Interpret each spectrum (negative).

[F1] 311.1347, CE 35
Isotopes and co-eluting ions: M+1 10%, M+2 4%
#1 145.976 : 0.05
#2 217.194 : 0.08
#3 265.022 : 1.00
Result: Tentative composition C12H23O9-. A better scan would help confirm this. Some main peaks are unassigned, so the spectrum may be mixed. RT 28.4 min.

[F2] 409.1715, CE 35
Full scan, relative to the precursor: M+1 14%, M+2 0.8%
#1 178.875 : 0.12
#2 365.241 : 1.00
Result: Ion formula C17H29O11-; adduct and structure open. A better scan would help confirm this. Some main peaks are unassigned, so the spectrum may be mixed. RT 28.5 min.

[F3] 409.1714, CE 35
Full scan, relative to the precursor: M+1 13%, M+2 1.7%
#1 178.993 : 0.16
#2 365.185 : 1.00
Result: Ion formula C17H29O11-; adduct and structure open. A better scan would help confirm this. RT 28.5 min.

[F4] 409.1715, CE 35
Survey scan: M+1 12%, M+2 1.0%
#1 179.071 : 0.10 C10H11O3-
#2 365.183 : 1.00 C16H29O9-
#3 392.967 : 0.04
Result: Ion formula C17H29O11-; adduct and structure open. A better scan would help confirm this. Estimated probability 0.97. RT 28.5 min.

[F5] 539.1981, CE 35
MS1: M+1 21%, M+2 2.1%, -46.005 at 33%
#1 451.141 : 0.08
#2 471.230 : 0.05
#3 485.151 : 0.05 C18H29O15-
#4 493.191 : 1.00 C21H33O13-
#5 495.248 : 0.08
#6 503.134 : 0.05
#7 521.147 : 0.23
Result: Tentative composition C22H35O15-. Estimated probability 0.55. RT 28.6 min.

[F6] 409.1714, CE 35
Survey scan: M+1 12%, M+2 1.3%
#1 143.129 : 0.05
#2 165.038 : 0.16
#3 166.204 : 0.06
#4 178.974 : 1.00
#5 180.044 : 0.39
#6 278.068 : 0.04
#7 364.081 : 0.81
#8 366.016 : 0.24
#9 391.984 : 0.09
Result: Tentative composition C17H29O11-. A better scan would help confirm this. Some main peaks are unassigned, so the spectrum may be mixed. RT 28.7 min.

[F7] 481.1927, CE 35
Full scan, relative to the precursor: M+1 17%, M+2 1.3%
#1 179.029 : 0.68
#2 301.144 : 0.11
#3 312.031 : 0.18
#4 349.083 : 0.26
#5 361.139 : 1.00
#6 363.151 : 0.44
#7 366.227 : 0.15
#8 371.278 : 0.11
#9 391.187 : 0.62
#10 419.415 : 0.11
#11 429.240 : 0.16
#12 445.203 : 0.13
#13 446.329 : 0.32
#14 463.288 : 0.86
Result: Tentative composition C20H33O13-. A better scan would help confirm this. Some main peaks are unassigned, so the spectrum may be mixed. RT 28.7 min.

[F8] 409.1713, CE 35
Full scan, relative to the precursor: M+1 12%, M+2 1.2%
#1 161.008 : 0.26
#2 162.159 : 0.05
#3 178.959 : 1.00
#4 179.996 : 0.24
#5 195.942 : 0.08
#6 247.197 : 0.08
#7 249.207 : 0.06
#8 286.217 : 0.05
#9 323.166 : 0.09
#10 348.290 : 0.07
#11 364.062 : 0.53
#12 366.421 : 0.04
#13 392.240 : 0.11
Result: Tentative composition C17H29O11-. A better scan would help confirm this. Some main peaks are unassigned, so the spectrum may be mixed. RT 28.8 min.

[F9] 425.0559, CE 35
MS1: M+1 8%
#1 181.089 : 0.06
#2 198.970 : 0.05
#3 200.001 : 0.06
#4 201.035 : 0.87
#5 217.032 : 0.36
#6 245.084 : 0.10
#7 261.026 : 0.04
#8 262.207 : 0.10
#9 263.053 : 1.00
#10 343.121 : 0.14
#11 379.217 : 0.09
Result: Candidate ion formulas, none certain: C19H13N4O6S- (score 0.19, explains 72%). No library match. RT 28.8 min.

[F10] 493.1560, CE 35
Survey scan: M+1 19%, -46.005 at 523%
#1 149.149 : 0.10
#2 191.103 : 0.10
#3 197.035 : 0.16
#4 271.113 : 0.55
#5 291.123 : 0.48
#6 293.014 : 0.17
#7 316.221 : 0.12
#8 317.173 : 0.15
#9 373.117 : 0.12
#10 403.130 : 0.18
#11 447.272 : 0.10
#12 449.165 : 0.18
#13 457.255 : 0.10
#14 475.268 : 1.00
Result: Tentative composition C20H29O14-. Some main peaks are unassigned, so the spectrum may be mixed. RT 28.8 min.

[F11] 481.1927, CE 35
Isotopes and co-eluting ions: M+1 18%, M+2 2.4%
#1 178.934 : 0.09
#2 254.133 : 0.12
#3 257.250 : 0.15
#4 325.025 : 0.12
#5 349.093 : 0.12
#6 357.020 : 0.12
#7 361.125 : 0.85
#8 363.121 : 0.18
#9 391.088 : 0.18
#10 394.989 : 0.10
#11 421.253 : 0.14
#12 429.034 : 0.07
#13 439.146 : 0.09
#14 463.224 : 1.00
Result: Tentative composition C20H33O13-. A better scan would help confirm this. Some main peaks are unassigned, so the spectrum may be mixed. RT 28.8 min.

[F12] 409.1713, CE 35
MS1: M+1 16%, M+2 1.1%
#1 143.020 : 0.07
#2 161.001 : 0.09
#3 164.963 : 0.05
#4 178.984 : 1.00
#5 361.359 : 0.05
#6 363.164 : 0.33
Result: Tentative composition C17H29O11-. RT 28.8 min.

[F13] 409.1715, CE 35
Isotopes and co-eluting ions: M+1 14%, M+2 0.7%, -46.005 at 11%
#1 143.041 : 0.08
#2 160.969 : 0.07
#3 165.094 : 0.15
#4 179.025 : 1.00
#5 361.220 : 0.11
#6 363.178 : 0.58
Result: Tentative composition C17H29O11-. A better scan would help confirm this. Some main peaks are unassigned, so the spectrum may be mixed. RT 28.9 min.

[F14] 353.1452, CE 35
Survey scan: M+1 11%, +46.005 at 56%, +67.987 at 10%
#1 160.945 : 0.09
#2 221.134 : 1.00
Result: Tentative composition C14H25O10-. Some main peaks are unassigned, so the spectrum may be mixed. RT 28.9 min.

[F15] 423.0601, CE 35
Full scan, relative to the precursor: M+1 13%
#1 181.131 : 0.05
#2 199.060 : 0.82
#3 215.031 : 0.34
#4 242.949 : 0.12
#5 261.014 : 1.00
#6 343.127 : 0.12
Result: Ion formula C15H19O12S-; adduct and structure open. A better scan would help confirm this. RT 28.9 min.

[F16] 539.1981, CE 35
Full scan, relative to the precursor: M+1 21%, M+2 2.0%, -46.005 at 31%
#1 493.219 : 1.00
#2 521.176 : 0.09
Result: No confident formula. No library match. RT 28.9 min.

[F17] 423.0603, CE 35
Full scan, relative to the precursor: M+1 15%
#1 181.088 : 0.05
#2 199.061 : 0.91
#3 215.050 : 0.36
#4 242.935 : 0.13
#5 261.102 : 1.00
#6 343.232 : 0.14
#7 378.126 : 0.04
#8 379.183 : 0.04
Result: Ion formula C15H19O12S-; adduct and structure open. A better scan would help confirm this. Some main peaks are unassigned, so the spectrum may be mixed. RT 29.0 min.

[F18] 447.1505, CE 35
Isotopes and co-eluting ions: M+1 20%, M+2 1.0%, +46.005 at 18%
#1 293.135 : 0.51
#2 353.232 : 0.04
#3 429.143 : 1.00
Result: Candidate ion formulas, none certain: C22H28N2O4PS- (score 0.08, explains 83%). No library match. RT 29.0 min.

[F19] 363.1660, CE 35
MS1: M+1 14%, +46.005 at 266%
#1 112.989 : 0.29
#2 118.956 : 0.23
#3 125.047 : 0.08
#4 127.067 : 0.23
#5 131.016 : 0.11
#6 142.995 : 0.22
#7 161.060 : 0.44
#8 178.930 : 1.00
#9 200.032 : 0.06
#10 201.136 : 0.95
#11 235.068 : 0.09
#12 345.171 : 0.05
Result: Ion formula C16H27O9-; adduct and structure open. A better scan would help confirm this. Some main peaks are unassigned, so the spectrum may be mixed. RT 29.1 min.

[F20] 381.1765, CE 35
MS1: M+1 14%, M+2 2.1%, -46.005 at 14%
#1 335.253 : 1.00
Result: Tentative composition C16H29O10-. A better scan would help confirm this. Some main peaks are unassigned, so the spectrum may be mixed. RT 29.1 min.

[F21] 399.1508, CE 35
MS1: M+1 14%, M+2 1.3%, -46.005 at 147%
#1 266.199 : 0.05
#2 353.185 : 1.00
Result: Ion formula C15H27O12-; adduct and structure open. A better scan would help confirm this. Some main peaks are unassigned, so the spectrum may be mixed. RT 29.1 min.

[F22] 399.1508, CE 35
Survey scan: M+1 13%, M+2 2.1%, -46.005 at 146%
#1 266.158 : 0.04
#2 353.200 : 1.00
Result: Ion formula C15H27O12-; adduct and structure open. A better scan would help confirm this. Some main peaks are unassigned, so the spectrum may be mixed. RT 29.1 min.

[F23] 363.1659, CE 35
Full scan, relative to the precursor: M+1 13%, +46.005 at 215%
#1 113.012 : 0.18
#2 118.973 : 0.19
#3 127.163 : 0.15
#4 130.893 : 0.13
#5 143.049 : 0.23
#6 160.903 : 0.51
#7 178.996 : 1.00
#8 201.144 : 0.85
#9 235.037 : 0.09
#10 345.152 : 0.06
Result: Ion formula C16H27O9-; adduct and structure open. A better scan would help confirm this. Some main peaks are unassigned, so the spectrum may be mixed. RT 29.1 min.

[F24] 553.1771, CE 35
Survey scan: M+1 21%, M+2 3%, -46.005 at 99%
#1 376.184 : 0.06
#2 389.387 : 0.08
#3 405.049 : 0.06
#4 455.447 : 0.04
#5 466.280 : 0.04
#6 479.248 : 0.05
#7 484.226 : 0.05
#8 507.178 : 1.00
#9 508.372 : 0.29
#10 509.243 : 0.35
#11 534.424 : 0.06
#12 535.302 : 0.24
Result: Tentative composition C22H33O16-. RT 29.1 min.

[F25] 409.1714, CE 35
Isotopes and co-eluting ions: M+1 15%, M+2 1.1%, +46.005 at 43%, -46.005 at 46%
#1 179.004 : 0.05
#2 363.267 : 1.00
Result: Tentative composition C17H29O11-. A better scan would help confirm this. Some main peaks are unassigned, so the spectrum may be mixed. RT 29.2 min.

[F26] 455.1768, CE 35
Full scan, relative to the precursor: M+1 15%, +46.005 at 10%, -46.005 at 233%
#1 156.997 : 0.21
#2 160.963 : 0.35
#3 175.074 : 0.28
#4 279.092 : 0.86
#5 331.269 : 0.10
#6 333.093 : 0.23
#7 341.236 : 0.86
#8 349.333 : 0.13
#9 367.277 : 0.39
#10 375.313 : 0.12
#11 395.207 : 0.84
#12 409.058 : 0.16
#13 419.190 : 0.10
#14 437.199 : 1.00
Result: Tentative composition C18H31O13-. A better scan would help confirm this. Some main peaks are unassigned, so the spectrum may be mixed. RT 29.2 min.

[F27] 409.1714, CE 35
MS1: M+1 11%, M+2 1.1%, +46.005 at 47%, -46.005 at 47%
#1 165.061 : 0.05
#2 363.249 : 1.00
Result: Ion formula C17H29O11-; adduct and structure open. A better scan would help confirm this. Some main peaks are unassigned, so the spectrum may be mixed. RT 29.3 min.

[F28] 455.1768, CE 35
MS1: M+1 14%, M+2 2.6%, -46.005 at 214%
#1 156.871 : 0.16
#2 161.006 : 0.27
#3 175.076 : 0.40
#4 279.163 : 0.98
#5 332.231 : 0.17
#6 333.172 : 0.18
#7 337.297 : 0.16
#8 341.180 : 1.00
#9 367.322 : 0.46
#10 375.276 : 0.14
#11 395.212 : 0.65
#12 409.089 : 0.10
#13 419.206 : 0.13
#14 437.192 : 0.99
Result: Tentative composition C18H31O13-. A better scan would help confirm this. Some main peaks are unassigned, so the spectrum may be mixed. RT 29.3 min.

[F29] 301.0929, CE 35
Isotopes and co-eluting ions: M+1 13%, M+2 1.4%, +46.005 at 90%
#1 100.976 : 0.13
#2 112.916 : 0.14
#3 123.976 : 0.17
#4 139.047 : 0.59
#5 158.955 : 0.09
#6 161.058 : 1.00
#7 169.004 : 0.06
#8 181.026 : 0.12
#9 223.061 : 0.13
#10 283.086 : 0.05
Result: Tentative composition C13H17O8-. Some main peaks are unassigned, so the spectrum may be mixed. RT 29.3 min.

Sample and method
Listed for the study as a whole: Petroselinum crispum, blank sample
MS platform: LTQ-FT (Thermo Fisher Scientific)
Sample metadata: cultivar: Paramount; treatment: greenhouse grown, 34S labeled; tissue: shoot; organism: Petroselinum crispum
Dataset: LC-MS analysis of parsley
